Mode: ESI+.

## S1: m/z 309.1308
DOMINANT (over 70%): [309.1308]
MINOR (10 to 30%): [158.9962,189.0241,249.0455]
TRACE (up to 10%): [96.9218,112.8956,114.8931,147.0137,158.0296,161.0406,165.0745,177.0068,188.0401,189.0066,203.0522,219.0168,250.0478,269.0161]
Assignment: No annotation. It comes off at 0.3 min.

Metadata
Source given for the study: built environment
Acquired on: Q Exactive
This injection: method: C18 positive ESI Q Exactive Plus; surface location: counter top; material: wood surface swab; setting: office building; extract: 50% ethanol
Project: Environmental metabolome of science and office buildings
Keywords: built environment
